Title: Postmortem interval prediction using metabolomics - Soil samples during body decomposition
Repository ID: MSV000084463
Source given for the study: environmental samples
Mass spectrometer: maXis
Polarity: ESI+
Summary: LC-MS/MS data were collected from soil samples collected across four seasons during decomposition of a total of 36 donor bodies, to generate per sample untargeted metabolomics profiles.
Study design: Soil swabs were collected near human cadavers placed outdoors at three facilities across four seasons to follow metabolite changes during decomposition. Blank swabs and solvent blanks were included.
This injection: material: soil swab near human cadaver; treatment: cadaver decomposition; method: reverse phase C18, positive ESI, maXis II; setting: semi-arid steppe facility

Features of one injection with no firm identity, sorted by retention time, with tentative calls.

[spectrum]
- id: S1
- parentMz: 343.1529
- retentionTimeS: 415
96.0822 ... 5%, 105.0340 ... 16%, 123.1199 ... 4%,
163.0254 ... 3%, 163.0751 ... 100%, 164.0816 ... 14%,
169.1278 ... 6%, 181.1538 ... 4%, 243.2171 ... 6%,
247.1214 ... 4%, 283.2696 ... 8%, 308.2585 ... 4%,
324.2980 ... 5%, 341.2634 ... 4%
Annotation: [M+H]+ of C20H22O5, probably Di(propylene glycol) dibenzoate, CC(COCC(C)OC(=O)c1ccccc1)OC(=O)c1ccccc1. This scan alone may not settle the call.
Ranked candidates for C20H22O5 [M+H]+: Di(propylene glycol) dibenzoate, CC(COCC(C)OC(=O)c1ccccc1)OC(=O)c1ccccc1, p=0.76; 2-(2-benzoyloxypropoxy)propyl benzoate, CC(COC(=O)c1ccccc1)OCC(C)OC(=O)c1ccccc1, p=0.07; something else, p=0.17
Peak formulas, by exact mass: 105.0340: C7H5O+ benzoyl; 163.0751: C10H11O2+

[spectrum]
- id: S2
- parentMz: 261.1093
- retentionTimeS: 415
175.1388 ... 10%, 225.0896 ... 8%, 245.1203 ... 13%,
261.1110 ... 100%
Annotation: Ion formula C13H18NaO4+; adduct and structure open. Another ion of the same compound would help confirm this.

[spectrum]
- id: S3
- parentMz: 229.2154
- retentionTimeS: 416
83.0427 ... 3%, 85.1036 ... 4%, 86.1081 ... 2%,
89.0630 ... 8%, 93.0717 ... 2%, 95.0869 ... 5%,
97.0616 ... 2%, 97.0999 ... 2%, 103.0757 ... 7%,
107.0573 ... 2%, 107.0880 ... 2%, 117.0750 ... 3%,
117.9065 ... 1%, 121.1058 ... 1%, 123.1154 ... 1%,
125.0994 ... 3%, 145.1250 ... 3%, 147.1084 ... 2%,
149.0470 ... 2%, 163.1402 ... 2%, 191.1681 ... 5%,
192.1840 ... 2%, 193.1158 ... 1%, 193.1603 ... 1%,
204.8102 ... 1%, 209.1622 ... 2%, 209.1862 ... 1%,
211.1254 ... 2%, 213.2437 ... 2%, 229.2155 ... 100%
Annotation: Likely formula C14H28O2 ([M+H]+, ion C14H29O2+).

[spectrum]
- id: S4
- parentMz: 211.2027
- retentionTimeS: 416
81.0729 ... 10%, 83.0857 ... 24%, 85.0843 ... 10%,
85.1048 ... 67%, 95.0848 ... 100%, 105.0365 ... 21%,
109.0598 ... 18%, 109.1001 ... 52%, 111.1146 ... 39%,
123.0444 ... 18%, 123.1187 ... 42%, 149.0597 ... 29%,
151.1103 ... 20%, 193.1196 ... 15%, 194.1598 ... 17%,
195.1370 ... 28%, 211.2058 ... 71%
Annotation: Ion formula C14H27O+; adduct and structure open. This scan alone may not settle the call.

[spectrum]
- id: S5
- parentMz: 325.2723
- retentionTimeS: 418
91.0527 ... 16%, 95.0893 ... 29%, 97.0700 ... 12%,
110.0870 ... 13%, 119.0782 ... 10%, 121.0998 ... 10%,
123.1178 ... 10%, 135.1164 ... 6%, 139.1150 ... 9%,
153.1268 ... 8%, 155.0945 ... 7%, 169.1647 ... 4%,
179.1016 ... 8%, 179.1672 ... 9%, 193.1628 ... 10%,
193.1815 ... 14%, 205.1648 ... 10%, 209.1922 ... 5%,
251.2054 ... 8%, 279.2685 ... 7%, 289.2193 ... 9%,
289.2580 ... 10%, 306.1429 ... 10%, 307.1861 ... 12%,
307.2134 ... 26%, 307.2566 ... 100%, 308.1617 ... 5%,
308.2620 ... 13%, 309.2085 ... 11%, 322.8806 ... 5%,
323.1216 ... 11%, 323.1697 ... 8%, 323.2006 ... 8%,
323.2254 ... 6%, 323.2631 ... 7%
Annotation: Tentative composition C20H37O3+. This scan alone may not settle the call. Much of the strong signal is not assigned to this ion.

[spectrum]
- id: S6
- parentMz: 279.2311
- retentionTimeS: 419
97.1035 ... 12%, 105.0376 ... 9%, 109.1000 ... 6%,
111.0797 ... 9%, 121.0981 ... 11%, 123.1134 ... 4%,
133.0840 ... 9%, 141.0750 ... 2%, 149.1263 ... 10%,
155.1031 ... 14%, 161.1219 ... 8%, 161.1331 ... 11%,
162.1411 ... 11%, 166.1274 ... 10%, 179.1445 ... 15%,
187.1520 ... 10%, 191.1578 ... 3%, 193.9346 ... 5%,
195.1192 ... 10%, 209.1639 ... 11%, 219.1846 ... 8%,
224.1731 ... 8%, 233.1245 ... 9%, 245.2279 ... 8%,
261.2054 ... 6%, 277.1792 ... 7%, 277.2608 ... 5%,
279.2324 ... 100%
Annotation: Tentative composition C18H31O2+. This scan alone may not settle the call.

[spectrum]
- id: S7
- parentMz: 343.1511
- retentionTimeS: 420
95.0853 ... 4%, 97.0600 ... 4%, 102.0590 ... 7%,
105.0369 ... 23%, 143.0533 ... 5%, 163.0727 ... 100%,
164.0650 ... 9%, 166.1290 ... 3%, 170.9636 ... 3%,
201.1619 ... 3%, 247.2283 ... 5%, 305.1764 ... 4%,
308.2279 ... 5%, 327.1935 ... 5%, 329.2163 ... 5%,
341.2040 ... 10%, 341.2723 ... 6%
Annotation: Ion formula C20H23O5+; adduct and structure open. This scan alone may not settle the call. Much of the strong signal is not assigned to this ion.

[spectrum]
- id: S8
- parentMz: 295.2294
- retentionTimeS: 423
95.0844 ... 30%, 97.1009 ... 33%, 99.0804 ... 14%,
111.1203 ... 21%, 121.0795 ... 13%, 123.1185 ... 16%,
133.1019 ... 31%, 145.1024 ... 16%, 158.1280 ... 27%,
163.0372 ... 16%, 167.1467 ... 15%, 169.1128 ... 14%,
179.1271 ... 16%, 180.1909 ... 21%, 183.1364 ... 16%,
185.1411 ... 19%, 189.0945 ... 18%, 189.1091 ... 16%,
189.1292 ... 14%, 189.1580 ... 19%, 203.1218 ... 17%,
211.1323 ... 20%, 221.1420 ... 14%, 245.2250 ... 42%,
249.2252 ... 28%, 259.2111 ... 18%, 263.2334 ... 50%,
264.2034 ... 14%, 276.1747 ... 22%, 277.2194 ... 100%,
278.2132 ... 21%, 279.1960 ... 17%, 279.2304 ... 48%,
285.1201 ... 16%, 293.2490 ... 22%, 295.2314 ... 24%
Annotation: Tentative composition C18H31O3+. This scan alone may not settle the call. Much of the strong signal is not assigned to this ion.

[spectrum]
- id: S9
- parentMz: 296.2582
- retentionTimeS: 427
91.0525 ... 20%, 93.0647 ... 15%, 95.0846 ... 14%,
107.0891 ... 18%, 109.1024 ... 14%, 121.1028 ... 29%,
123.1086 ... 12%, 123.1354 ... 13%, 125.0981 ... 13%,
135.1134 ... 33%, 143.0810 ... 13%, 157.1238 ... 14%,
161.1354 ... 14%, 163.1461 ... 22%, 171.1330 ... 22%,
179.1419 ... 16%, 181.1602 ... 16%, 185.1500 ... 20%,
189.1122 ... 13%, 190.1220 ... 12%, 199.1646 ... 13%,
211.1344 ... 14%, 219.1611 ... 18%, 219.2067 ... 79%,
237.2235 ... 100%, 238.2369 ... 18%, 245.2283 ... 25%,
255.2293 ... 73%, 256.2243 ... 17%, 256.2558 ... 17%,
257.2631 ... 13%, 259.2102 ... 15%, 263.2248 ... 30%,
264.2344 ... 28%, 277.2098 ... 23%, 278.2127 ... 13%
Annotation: Tentative composition C18H34NO2+. Much of the strong signal is not assigned to this ion.

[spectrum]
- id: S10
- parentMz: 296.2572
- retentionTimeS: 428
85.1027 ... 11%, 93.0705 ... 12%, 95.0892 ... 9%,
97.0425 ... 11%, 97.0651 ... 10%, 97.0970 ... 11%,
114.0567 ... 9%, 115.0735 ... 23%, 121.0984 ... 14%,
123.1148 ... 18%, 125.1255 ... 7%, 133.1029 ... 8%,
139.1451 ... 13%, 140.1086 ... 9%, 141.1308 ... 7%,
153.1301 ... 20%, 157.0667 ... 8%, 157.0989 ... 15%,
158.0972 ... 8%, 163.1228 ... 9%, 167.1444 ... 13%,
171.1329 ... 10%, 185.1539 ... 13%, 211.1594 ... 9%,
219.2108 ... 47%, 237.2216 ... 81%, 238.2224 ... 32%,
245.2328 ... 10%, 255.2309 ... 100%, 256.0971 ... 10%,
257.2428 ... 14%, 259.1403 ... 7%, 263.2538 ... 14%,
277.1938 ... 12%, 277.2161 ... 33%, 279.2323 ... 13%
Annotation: Tentative composition C18H34NO2+.
Peak formulas, by exact mass: 85.1027: C6H13+; 93.0705: C7H9+; 97.0651: C6H9O+; 114.0567: C5H8NO2+; 115.0735: C6H11O2+; 133.1029: C10H13+; 140.1086: C8H14NO+; 167.1444: C11H19O+; 185.1539: C11H21O2+; 219.2108: C16H27+ (C2H7NO2 lost); 237.2216: C16H29O+ (C2H5NO lost); 255.2309: C16H31O2+ (C2H3N lost); 279.2323: C18H31O2+ (NH3 lost)

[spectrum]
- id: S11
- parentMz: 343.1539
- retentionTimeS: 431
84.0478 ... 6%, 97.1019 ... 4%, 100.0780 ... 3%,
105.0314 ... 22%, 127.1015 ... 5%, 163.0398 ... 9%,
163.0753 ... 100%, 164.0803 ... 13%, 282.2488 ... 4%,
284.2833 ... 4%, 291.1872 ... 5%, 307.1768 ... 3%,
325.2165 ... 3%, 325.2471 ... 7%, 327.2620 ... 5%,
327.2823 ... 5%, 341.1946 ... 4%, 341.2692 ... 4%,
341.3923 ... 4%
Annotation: [M+H]+ of C20H22O5, probably Di(propylene glycol) dibenzoate, CC(COCC(C)OC(=O)c1ccccc1)OC(=O)c1ccccc1. This scan alone may not settle the call.
Ranked candidates for C20H22O5 [M+H]+: Di(propylene glycol) dibenzoate, CC(COCC(C)OC(=O)c1ccccc1)OC(=O)c1ccccc1, p=0.78; something else, p=0.22
Peak formulas, by exact mass: 163.0398: C9H7O3+; 163.0753: C10H11O2+

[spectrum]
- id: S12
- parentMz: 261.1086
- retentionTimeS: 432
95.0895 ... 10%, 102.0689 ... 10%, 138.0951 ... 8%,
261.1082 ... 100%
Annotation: Tentative composition C13H18NaO4+. Another ion of the same compound would help confirm this.

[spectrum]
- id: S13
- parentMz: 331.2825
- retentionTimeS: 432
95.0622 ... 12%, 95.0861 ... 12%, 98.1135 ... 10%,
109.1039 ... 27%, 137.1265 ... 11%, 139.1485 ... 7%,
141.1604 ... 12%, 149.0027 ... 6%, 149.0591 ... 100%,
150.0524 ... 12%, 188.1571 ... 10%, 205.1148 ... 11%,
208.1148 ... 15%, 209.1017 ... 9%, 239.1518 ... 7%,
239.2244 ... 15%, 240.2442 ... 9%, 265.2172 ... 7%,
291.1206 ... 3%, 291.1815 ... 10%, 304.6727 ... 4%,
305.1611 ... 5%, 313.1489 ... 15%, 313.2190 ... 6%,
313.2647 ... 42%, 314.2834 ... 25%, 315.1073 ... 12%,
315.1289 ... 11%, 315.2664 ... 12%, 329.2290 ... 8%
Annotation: Tentative composition C19H39O4+. Much of the strong signal is not assigned to this ion.

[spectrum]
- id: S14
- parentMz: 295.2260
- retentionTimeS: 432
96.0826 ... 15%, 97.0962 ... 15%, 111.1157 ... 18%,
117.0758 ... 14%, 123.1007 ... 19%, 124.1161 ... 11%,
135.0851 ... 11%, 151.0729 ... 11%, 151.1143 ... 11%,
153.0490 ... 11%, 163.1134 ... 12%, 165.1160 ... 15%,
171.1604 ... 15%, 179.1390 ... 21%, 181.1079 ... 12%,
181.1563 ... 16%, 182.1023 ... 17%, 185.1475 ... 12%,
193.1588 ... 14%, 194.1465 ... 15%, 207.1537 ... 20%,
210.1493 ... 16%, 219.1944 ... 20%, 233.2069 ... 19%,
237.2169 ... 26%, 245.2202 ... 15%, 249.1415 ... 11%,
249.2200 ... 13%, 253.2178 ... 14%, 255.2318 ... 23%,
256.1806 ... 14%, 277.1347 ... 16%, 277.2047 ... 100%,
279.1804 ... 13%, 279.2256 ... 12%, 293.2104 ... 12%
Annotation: Tentative composition C18H31O3+. This scan alone may not settle the call. Much of the strong signal is not assigned to this ion.

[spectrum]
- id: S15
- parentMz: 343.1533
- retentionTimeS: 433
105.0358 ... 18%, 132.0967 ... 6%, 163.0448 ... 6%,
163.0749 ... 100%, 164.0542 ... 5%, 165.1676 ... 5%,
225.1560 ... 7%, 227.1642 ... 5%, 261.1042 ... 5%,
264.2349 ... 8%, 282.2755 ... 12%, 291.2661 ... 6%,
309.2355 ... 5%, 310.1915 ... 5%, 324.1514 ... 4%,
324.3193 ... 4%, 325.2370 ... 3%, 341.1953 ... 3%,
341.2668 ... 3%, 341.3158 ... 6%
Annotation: [M+H]+ of C20H22O5, probably Di(propylene glycol) dibenzoate, CC(COCC(C)OC(=O)c1ccccc1)OC(=O)c1ccccc1.
Ranked candidates for C20H22O5 [M+H]+: Di(propylene glycol) dibenzoate, CC(COCC(C)OC(=O)c1ccccc1)OC(=O)c1ccccc1, p=0.83; something else, p=0.17
Peak formulas, by exact mass: 163.0749: C10H11O2+

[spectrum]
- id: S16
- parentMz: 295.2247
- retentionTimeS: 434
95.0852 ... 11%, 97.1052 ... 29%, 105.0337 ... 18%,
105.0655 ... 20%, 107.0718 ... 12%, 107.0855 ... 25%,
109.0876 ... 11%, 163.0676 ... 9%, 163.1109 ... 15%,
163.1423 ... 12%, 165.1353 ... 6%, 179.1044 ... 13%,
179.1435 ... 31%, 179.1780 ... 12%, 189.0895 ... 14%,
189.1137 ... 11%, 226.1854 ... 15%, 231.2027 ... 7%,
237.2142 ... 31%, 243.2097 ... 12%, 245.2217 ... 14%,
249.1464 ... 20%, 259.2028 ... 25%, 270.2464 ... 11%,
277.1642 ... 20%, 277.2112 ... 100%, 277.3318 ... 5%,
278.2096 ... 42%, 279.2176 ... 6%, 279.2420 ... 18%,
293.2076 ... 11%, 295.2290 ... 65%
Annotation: Likely formula C18H30O3 ([M+H]+, ion C18H31O3+).
